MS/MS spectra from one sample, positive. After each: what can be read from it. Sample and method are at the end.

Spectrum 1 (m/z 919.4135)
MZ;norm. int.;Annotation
155.070;1;
469.215;1;
473.210;1;
615.273;1;C22H47O19+
685.320;1;
689.301;1;
831.374;1;
919.413;100;C41H68NaO21+ precursor
Interpretation: Likely formula C41H68O21 ([M+Na]+, ion C41H68NaO21+). Another ion of the same compound would help confirm this. Confidence 0.84. RT = 315 s

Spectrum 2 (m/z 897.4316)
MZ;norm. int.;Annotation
83.050;6;C5H7O+
111.044;24;C6H7O2+
115.076;7;C6H11O2+
127.076;4;
129.055;11;C6H9O3+
143.070;7;C7H11O3+
155.070;100;
156.073;9;
161.081;8;C7H13O4+
173.081;21;C8H13O4+
187.096;32;C9H15O4+
188.100;3;
199.097;3;
217.107;30;C10H17O5+
218.110;3;
249.133;4;
261.133;7;C12H21O6+
389.180;5;C18H29O9+
403.196;9;C19H31O9+
433.206;20;C20H33O10+
434.210;5;
450.164;3;
605.281;2;
619.296;3;
649.306;9;C30H49O15+
650.309;4;
Interpretation: Best ion formula, uncertain: C41H69O21+. Another ion of the same compound would help confirm this. Confidence 0.85. RT = 315 s

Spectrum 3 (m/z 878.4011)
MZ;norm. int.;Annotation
107.072;8;C4H11O3+
111.046;20;C6H7O2+
129.055;6;C6H9O3+
149.071;35;C8H9N2O+
155.070;100;
156.073;8;
173.081;33;
175.051;6;C9H7N2O2+
175.087;10;
193.097;31;C10H13N2O2+
213.102;8;C13H13N2O+
217.107;45;
218.110;5;
219.076;45;C11H11N2O3+
220.079;7;
231.113;7;C13H15N2O2+
241.097;6;C14H13N2O2+
255.133;8;C12H19N2O4+
259.107;43;C14H15N2O3+
260.111;7;
261.133;9;
281.113;6;C13H17N2O5+
285.092;5;
303.134;6;C16H19N2O4+
323.114;12;
365.170;34;
366.174;7;
367.139;5;
429.176;5;
433.207;23;
434.209;7;
435.175;5;
539.213;7;
581.272;7;
861.375;25;C41H57N4O16+ loss of NH3
862.380;20;C40H56N5O16+ loss of CH4
Interpretation: Best ion formula, uncertain: C41H60N5O16+. Confidence 0.58. RT = 315 s

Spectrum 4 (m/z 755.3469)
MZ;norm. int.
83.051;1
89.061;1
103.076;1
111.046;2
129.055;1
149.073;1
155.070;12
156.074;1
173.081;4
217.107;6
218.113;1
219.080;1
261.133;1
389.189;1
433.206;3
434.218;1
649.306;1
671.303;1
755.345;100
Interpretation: Fragments with one fitting formula: 111.046 C6H7O2+, 89.061 C4H9O2+, 83.051 C5H7O+. RT = 317 s

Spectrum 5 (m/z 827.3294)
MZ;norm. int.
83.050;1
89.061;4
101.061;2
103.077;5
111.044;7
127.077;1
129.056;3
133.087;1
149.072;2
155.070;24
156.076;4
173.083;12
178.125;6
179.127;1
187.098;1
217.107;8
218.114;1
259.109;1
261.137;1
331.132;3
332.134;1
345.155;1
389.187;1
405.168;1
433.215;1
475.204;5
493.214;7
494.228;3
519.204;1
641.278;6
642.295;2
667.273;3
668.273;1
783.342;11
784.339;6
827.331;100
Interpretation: Losses from the precursor: CO2 to 783.342. Fragments with one fitting formula: 103.077 C5H11O2+, 89.061 C4H9O2+. Commonly read as 89.061 (polyethylene glycol unit), though other structures fit. RT = 317 s

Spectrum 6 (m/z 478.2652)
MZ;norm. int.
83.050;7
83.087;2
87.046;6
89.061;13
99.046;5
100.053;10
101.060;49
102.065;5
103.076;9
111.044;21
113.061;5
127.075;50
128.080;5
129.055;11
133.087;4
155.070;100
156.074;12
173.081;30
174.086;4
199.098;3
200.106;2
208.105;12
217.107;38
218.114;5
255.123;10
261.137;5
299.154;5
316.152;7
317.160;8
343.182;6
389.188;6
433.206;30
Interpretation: Losses from the precursor: C2H7N to 433.206. Fragments with one fitting formula: 89.061 C4H9O2+, 87.046 C4H7O2+. Formula candidates: C22H40NO10+ (score 0.38, explains 92%). RT = 317 s

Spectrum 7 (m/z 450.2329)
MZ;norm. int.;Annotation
83.050;5;C5H7O+
111.044;14;C6H7O2+
127.075;4;
129.055;5;C6H9O3+
155.070;100;
156.073;10;
173.081;24;C8H13O4+
174.084;3;
199.096;2;
217.107;20;C10H17O5+
218.110;3;
261.133;3;
345.154;2;
389.180;10;C18H29O9+ loss of C2H7NO
390.183;3;
433.206;79;C20H33O10+ loss of NH3
434.210;24;
435.212;3;
Interpretation: [M+NH4]+ of C20H32O10, probably 1,4,7,14,17,20-hexaoxacyclohexacosane-8,13,21,26-tetrone, O=C1CCCCC(=O)OCCOCCOC(=O)CCCCC(=O)OCCOCCO1. Likely class: Carboxylic acids and derivatives. Confidence 0.74. RT = 317 s.
Ranked candidates for C20H32O10 [M+NH4]+: 1,4,7,14,17,20-hexaoxacyclohexacosane-8,13,21,26-tetrone, O=C1CCCCC(=O)OCCOCCOC(=O)CCCCC(=O)OCCOCCO1 0.74; not listed 0.26

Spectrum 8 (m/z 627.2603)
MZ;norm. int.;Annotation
83.050;1;C5H7O+
87.045;1;C4H7O2+
89.061;2;C4H9O2+
103.076;2;C5H11O2+
111.044;3;C6H7O2+
117.093;1;C6H13O2+
129.055;1;C6H9O3+
129.093;1;C7H13O2+
133.088;1;
147.103;1;C7H15O3+
149.073;2;
155.070;11;
156.076;1;
173.081;5;C8H13O4+
193.097;1;
208.105;1;
217.107;4;
219.077;2;
261.137;1;
385.151;1;
389.186;1;
433.217;1;C22H34NaO7+
627.262;100;C28H44NaO14+ precursor
Interpretation: Best ion formula, uncertain: C28H44NaO14+. Another ion of the same compound would help confirm this. Confidence 0.68. RT = 318 s

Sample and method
Source: Homo sapiens
Mass spectrometer: Q Exactive
Preparation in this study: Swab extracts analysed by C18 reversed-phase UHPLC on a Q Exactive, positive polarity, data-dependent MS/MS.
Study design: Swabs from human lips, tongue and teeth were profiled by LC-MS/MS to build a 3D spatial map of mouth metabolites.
Method: C18 RP-UHPLC, Q Exactive, positive mode
Material: mouth swab
Title: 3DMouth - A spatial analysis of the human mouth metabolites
